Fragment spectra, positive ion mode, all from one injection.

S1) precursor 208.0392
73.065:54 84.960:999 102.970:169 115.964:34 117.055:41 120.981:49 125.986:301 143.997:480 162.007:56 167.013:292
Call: Reads as calcium adduct ion (CaC7H10N3O2+). (p = 0.63). Retention time: 6.1 min.

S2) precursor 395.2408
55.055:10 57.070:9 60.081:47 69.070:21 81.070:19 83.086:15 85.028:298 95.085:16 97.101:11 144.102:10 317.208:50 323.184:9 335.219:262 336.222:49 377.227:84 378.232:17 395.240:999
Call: Neutral losses: C2H4O2 to 335.219. Likely formula C20H36O6 ([M+Na]+, ion C20H36NaO6+). A better scan would help confirm this. (p = 0.90). Retention time: 6.0 min.

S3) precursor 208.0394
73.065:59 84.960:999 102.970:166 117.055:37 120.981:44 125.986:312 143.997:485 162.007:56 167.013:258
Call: Reads as calcium adduct ion (CaC7H10N3O2+). (p = 0.63). Retention time: 6.0 min.

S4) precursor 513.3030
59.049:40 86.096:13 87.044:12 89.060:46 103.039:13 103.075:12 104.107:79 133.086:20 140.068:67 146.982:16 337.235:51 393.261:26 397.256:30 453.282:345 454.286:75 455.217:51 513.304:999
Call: Neutral losses: C2H4O2 to 453.282. Small ions: 104.107 C5H14NO+, 89.060 C4H9O2+, 59.049 C3H7O+. Often a marker: 104.107 (choline); isomers are possible. Formula: undetermined. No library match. Retention time: 5.9 min.

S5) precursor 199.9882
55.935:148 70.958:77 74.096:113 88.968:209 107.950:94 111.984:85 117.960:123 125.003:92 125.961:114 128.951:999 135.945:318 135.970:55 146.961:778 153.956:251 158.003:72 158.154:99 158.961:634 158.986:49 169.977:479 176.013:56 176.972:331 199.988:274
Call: Reads as iron adduct ion (FeC5H8N2O3+). (p = 0.93). Retention time: 6.1 min.

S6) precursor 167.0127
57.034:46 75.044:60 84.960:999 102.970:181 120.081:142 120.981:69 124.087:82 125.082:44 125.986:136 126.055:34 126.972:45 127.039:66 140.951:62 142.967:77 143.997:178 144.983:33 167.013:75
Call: Likely inorganic or metal-containing ion. (p = 0.80). Retention time: 6.3 min.

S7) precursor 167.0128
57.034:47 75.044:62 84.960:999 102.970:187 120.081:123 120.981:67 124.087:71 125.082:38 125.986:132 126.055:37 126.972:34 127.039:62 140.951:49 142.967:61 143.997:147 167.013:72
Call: Likely inorganic or metal-containing ion. (p = 0.80). Retention time: 6.1 min.

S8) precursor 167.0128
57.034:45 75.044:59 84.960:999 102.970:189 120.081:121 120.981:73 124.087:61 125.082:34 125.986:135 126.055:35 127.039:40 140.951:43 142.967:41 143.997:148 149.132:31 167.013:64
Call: Likely inorganic or metal-containing ion. (p = 0.80). Retention time: 6.0 min.

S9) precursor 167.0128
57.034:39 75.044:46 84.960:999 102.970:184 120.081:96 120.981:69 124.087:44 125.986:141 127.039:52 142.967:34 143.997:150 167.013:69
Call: Likely inorganic or metal-containing ion. (p = 0.80). Retention time: 5.9 min.

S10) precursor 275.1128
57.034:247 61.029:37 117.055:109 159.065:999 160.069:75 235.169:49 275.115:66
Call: Tentative composition C12H19O7+. Possibly formed in the source. (p = 0.80). Retention time: 6.0 min.

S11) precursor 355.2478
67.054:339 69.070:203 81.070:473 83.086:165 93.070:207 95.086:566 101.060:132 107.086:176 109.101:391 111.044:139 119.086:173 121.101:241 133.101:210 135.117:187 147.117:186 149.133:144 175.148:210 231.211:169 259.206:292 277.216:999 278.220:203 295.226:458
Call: Neutral losses: C2H4O2 to 295.226. Fragment formulas: 295.226 C18H31O3+, 277.216 C18H29O2+, 95.086 C7H11+, 81.070 C6H9+. Likely formula C20H34O5 ([M+H]+, ion C20H35O5+). (p = 0.71). Retention time: 6.0 min.

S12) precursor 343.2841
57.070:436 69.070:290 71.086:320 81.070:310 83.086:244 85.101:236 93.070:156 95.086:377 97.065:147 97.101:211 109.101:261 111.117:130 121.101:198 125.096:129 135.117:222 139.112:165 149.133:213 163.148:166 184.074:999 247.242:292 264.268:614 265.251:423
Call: Small ions: 95.086 C7H11+, 71.086 C5H11+, 57.070 C4H9+. Formula: undetermined. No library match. Retention time: 5.9 min.

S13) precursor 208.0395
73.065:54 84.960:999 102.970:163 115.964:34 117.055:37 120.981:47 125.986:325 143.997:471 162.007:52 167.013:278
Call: Reads as calcium adduct ion (CaC7H10N3O2+). (p = 0.63). Retention time: 6.2 min.

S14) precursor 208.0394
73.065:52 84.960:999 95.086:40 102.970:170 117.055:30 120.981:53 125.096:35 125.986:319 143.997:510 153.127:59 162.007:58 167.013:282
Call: Reads as calcium adduct ion (CaC7H10N3O2+). (p = 0.63). Retention time: 5.9 min.

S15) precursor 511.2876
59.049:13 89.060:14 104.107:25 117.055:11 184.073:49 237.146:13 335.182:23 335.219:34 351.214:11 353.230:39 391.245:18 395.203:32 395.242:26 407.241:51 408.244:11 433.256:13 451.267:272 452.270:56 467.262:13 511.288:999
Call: Neutral losses: C2H4O2 to 451.267. Likely formula C25H44O9 ([M+Na]+, ion C25H44NaO9+). A better scan would help confirm this. (p = 0.87). Retention time: 6.1 min.

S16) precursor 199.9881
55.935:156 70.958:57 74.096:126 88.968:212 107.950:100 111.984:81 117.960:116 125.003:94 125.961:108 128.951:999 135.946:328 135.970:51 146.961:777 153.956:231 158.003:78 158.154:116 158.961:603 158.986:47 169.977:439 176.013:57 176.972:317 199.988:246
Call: Reads as iron adduct ion (FeC5H8N2O3+). (p = 0.93). Retention time: 5.9 min.

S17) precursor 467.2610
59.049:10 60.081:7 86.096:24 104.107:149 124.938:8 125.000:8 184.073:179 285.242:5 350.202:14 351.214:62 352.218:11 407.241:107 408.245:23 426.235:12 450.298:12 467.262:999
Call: Neutral losses: C2H4O2 to 407.241. Small ions: 104.107 C5H14NO+, 86.096 C5H12N+, 59.049 C3H7O+. Often a marker: 104.107 (choline); isomers are possible. Formula: undetermined. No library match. Retention time: 6.1 min.

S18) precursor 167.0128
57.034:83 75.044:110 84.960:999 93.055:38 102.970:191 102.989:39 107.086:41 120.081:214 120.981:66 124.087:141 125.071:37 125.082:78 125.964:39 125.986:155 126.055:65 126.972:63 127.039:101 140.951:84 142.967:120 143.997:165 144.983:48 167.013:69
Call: Likely inorganic or metal-containing ion. (p = 0.80). Retention time: 6.4 min.

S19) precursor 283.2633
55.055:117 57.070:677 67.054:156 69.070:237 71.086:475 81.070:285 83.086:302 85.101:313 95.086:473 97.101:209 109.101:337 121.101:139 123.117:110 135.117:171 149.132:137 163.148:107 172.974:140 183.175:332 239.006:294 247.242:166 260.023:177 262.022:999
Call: Neutral losses: 2 H2O to 247.242. Composition C18H35O2+; not identified further. (p = 1.00). Retention time: 6.3 min.
Ranked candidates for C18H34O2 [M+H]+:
- 0.25 octadecane-5,7-dione, CCCCCCCCCCCC(=O)CC(=O)CCCC
- 0.03 2-methylheptadecane-4,6-dione, CCCCCCCCCCCC(=O)CC(=O)CC(C)C
- 0.03 [(E)-hex-3-enyl] dodecanoate, CCC=CCCOC(=O)CCCCCCCCCCC
- 0.69 not listed

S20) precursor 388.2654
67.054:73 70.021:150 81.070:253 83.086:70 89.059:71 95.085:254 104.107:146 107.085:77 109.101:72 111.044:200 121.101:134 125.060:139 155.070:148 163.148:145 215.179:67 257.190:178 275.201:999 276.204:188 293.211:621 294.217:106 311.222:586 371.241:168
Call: Small ions: 111.044 C6H7O2+, 95.085 C7H11+, 81.070 C6H9+. Formula: undetermined. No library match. Retention time: 6.4 min.

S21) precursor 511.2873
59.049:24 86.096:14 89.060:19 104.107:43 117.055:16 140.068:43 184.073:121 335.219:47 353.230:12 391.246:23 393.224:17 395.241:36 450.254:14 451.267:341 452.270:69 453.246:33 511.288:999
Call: Neutral losses: C2H4O2 to 451.267. Small ions: 104.107 C5H14NO+, 89.060 C4H9O2+, 59.049 C3H7O+. Formula: undetermined. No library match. Retention time: 6.0 min.

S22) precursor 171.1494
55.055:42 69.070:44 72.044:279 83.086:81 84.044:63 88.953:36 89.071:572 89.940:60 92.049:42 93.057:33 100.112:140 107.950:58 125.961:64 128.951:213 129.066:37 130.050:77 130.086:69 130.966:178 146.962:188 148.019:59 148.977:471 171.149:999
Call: Likely formula C9H18N2O ([M+H]+, ion C9H19N2O+). Retention time: 5.9 min.

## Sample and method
Organism: Baboon
MS platform: Q Exactive
Preparation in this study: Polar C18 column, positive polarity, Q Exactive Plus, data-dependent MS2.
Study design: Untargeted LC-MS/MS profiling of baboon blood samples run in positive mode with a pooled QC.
Method: Polar C18, positive polarity, Q Exactive Plus, ddMS2
Material: blood
Data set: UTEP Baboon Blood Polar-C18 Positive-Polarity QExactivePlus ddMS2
